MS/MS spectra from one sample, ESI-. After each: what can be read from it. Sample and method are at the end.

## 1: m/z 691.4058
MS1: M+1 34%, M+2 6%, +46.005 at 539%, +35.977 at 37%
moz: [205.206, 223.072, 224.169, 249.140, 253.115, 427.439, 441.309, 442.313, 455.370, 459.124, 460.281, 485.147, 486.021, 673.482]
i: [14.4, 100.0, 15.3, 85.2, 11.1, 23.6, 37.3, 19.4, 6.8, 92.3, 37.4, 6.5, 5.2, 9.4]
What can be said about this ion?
Tentative composition C38H59O11-. This scan alone may not settle the call. Much of the strong signal is not assigned to this ion. tR 95.9 min. Collision energy 35.

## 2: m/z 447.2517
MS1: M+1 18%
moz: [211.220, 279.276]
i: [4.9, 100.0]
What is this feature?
Tentative composition C22H40O7P-. This scan alone may not settle the call. Much of the strong signal is not assigned to this ion. tR 95.9 min. Collision energy 35.

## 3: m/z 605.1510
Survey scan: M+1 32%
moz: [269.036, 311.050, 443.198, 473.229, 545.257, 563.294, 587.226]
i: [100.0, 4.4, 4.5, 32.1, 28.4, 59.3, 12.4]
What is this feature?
Tentative composition C28H29O15-. This scan alone may not settle the call. Much of the strong signal is not assigned to this ion. tR 95.9 min. Collision energy 35.

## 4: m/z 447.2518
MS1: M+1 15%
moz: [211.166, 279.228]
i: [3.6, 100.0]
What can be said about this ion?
Tentative composition C22H40O7P-. This scan alone may not settle the call. tR 96.0 min. Collision energy 35.

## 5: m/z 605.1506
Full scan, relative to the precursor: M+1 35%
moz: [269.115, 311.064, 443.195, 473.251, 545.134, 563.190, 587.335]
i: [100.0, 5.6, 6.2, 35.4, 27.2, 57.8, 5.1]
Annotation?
Tentative composition C28H29O15-. This scan alone may not settle the call. Much of the strong signal is not assigned to this ion. tR 96.0 min. Collision energy 35.

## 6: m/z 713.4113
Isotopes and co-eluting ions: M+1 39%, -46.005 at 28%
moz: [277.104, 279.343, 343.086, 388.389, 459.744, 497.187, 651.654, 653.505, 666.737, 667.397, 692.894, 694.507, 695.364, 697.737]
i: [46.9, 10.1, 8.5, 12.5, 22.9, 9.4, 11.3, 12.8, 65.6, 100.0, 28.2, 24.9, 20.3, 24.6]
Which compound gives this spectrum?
Tentative composition C37H61O13-. Much of the strong signal is not assigned to this ion. tR 96.1 min. Collision energy 35.

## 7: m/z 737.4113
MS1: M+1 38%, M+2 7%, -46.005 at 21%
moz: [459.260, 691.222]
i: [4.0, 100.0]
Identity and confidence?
Tentative composition C39H61O13-. Another ion of the same compound would help confirm this. Much of the strong signal is not assigned to this ion. tR 96.1 min. Collision energy 35.

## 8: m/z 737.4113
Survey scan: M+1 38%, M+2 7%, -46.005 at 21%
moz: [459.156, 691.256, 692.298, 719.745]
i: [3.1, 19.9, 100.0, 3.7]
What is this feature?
Tentative composition C39H61O13-. Another ion of the same compound would help confirm this. Much of the strong signal is not assigned to this ion. tR 96.1 min. Collision energy 35.

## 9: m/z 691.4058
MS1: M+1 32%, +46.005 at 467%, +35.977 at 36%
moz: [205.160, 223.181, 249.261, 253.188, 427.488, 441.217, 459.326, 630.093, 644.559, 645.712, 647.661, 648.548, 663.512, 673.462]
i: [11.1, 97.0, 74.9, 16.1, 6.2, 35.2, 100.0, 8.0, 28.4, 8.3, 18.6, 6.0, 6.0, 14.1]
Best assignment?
Tentative composition C38H59O11-. This scan alone may not settle the call. Much of the strong signal is not assigned to this ion. tR 96.1 min. Collision energy 35.

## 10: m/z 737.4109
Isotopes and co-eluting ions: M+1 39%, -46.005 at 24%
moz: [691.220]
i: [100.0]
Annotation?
Tentative composition C39H61O13-. Another ion of the same compound would help confirm this. Much of the strong signal is not assigned to this ion. tR 96.2 min. Collision energy 35.

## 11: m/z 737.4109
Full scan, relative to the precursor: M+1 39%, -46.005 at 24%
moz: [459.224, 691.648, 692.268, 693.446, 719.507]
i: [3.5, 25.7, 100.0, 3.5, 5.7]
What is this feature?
Tentative composition C39H61O13-. Another ion of the same compound would help confirm this. Much of the strong signal is not assigned to this ion. tR 96.2 min. Collision energy 35.

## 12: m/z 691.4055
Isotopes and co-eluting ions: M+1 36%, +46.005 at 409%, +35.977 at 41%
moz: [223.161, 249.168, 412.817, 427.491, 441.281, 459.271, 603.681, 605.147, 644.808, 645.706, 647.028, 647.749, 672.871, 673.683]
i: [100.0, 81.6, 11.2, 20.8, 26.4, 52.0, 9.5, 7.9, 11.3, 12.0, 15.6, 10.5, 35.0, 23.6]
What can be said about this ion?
Tentative composition C38H59O11-. This scan alone may not settle the call. Much of the strong signal is not assigned to this ion. tR 96.2 min. Collision energy 35.

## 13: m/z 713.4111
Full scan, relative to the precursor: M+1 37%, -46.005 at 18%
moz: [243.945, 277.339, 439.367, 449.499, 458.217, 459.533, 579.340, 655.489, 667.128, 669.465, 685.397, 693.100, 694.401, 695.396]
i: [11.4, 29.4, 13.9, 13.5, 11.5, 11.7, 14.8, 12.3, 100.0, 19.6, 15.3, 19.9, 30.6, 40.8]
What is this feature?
Tentative composition C37H61O13-. This scan alone may not settle the call. Much of the strong signal is not assigned to this ion. tR 96.2 min. Collision energy 35.

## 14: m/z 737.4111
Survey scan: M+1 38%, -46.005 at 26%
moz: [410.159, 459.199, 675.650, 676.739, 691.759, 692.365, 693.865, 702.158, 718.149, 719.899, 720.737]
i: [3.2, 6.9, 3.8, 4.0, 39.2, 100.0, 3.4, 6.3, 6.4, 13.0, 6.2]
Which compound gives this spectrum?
Tentative composition C39H61O13-. Another ion of the same compound would help confirm this. Much of the strong signal is not assigned to this ion. tR 96.2 min. Collision energy 35.

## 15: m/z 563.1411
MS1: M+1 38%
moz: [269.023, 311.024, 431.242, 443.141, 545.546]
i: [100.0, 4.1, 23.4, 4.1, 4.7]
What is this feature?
Tentative composition C26H27O14-. This scan alone may not settle the call. tR 96.2 min. Collision energy 35.

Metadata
Listed for the study as a whole: Petroselinum crispum, blank sample
MS platform: LTQ-FT (Thermo Fisher Scientific)
Run details: treatment: greenhouse grown; organism: Petroselinum crispum; cultivar: Paramount; tissue: shoot
Data set: LC-MS analysis of parsley
